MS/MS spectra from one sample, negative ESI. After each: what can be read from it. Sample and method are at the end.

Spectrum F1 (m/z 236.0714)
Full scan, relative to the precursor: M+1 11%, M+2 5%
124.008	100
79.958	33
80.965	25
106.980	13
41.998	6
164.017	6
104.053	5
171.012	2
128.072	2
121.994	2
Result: Candidate ion formulas, none certain: C7H14N3O4S- 0.15. RT 0.6 min.

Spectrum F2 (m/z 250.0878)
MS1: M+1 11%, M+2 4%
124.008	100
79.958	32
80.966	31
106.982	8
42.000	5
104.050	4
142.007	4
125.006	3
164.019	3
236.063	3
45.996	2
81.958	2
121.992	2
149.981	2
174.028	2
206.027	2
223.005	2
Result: Candidate ion formulas, none certain: C8H16N3O4S- 0.09. RT 0.6 min.

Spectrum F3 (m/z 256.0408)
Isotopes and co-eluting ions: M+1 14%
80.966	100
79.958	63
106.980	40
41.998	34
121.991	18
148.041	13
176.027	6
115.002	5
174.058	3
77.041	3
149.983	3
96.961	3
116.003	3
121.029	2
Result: Candidate ion formulas, none certain: C9H10N3O4S- 0.16. RT 0.7 min.

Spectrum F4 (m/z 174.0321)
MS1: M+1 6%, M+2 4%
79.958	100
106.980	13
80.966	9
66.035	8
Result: Reads as inorganic or metal-containing ion. RT 0.6 min.

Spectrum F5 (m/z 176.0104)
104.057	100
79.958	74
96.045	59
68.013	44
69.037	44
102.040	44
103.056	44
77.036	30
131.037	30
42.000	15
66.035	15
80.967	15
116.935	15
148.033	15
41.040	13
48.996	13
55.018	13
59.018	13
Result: Precursor loses HPO3 to 96.045. By mass alone: 55.018 C3H3O-, 41.040 C3H5-. RT 0.7 min.

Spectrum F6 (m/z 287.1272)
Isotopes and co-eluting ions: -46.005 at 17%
59.014	100	C2H3O2-
241.112	27
44.999	19	CHO2-
96.962	15
79.958	10
195.053	7
199.096	7
61.987	5
181.089	5	C10H13O3- (loss of C7H6O)
225.155	5
259.016	5
260.092	5
80.968	3
106.985	3
176.038	3
179.083	3
187.996	3
227.059	3
Result: Ion formula probably C17H19O4-. RT 0.6 min.

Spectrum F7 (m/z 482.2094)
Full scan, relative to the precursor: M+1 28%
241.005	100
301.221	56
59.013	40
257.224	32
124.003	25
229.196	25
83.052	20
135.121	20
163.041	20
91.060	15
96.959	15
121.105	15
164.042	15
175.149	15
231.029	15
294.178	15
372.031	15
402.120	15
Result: Candidate ion formulas, none certain: C24H31F3N3O2S- 0.46. By mass alone: 135.121 C10H15-, 121.105 C9H13-, 59.013 C2H3O2-. RT 0.7 min.

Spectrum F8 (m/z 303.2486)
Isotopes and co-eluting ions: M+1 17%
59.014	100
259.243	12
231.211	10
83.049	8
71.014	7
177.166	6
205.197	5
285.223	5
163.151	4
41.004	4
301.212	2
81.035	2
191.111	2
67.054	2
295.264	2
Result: By mass alone: 71.014 C3H3O2-, 59.014 C2H3O2-. RT 0.7 min.

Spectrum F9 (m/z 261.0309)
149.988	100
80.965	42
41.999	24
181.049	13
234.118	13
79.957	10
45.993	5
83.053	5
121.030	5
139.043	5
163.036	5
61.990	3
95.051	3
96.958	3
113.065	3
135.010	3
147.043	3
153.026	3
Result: Candidate ion formulas, none certain: C5H14N2O6PS- 0.11. RT 0.6 min.

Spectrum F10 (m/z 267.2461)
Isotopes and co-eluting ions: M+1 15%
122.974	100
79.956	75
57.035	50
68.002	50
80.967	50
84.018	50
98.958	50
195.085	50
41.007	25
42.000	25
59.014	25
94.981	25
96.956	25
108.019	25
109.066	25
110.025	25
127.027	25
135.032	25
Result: By mass alone: 59.014 C2H3O2-, 57.035 C3H5O-. RT 0.7 min.

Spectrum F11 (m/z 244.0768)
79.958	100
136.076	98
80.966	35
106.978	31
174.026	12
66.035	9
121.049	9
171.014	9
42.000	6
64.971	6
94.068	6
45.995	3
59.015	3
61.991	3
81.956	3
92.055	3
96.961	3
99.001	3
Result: Candidate ion formulas, none certain: C9H14N3O3S- 0.10. By mass alone: 94.068 C6H8N-. RT 0.6 min.

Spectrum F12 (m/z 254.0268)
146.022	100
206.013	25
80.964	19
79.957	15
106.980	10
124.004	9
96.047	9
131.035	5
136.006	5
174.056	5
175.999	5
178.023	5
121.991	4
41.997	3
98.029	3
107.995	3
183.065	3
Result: Candidate ion formulas, none certain: C6H12N3O4S2- 0.14. RT 0.7 min.

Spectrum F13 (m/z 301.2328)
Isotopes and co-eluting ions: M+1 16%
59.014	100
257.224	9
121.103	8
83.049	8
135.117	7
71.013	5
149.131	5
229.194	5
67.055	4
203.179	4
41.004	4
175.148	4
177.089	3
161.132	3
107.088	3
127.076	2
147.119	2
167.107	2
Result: By mass alone: 71.013 C3H3O2-, 59.014 C2H3O2-. RT 0.7 min.

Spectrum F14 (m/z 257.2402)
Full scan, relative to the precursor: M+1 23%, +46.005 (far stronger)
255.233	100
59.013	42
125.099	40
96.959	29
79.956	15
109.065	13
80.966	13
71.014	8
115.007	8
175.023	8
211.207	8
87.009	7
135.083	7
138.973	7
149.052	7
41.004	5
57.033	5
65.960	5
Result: No confident match or formula. RT 0.7 min.

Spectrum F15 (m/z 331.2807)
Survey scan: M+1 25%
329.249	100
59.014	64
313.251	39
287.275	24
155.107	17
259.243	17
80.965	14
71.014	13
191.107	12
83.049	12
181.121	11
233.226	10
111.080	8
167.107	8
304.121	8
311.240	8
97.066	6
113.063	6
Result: By mass alone: 113.063 C6H9O2-, 71.014 C3H3O2-, 59.014 C2H3O2-. RT 0.7 min.

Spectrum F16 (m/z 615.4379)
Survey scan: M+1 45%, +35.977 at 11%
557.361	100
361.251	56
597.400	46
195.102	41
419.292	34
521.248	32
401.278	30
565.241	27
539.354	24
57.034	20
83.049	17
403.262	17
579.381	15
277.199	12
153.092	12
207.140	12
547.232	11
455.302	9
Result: By mass alone: 57.034 C3H5O-. RT 0.6 min.

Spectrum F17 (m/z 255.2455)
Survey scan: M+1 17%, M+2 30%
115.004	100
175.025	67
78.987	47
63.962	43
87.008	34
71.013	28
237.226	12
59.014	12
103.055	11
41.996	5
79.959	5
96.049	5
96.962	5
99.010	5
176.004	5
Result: No annotation. RT 0.7 min.

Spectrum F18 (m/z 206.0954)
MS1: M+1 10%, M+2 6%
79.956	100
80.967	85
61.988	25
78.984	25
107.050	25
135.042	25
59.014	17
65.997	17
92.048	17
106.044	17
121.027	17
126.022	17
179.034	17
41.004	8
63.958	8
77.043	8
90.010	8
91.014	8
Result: By mass alone: 59.014 C2H3O2-, 41.004 C2HO-. RT 0.6 min.

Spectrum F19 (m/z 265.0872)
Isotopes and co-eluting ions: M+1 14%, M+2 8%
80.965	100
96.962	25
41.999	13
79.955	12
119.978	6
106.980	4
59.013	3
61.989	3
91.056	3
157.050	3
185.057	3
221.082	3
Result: Candidate ion formulas, none certain: C9H17N2O5S- 0.09. RT 0.7 min.

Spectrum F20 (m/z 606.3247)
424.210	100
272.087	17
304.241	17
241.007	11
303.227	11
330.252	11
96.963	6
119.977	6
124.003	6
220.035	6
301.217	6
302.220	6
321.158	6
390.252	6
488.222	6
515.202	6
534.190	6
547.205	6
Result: Candidate ion formulas, none certain: C25H53NO13P- 0.13. RT 0.7 min.

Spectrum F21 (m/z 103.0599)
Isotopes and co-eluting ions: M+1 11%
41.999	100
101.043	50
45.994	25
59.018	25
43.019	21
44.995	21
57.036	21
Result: Not annotated. RT 0.7 min.

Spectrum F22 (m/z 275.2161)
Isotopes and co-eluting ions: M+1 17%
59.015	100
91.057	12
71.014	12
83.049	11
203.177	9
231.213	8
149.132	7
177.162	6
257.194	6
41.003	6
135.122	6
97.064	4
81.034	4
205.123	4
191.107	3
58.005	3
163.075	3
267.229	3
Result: Candidate ion formulas, none certain: C15H32O2P- 0.30. By mass alone: 71.014 C3H3O2-, 59.015 C2H3O2-, 41.003 C2HO-. RT 0.7 min.

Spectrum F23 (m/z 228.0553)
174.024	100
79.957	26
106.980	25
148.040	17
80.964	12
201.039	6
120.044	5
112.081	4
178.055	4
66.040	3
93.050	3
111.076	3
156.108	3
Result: Candidate ion formulas, none certain: C6H14NO6S- 0.17. Precursor loses 3 H2O to 174.024. RT 0.7 min.

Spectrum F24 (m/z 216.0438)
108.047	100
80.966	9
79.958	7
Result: Candidate ion formulas, none certain: C7H10N3O3S- 0.87. The first would be C7H11N3O3S as [M-H]-. Under C7H10N3O3S-: peaks explained: 108.047 C6H6NO-, 80.966 HO3S-. RT 0.7 min.

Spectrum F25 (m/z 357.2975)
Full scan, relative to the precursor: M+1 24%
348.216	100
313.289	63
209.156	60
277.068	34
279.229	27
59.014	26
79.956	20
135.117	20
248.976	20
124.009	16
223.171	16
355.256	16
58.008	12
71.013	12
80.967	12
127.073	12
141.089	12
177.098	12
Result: By mass alone: 71.013 C3H3O2-, 59.014 C2H3O2-. RT 0.6 min.

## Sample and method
Organism: Haliotis discus hannai
Mass spectrometer: ABI Sciex 5600 TripleTOF
Acclimation: 30 °C for 62 days
Material: hepatopancreas
Method: negative ion mode, HILIC
Treatment: 31 °C acute heat for 3 hours
This injection: heat exposure: group H exposure to 31°C for 3hours; chromatography: HILIC; Acquity UPLC BEH Amide (100 x 2.1mm, 1.7µm)
Title: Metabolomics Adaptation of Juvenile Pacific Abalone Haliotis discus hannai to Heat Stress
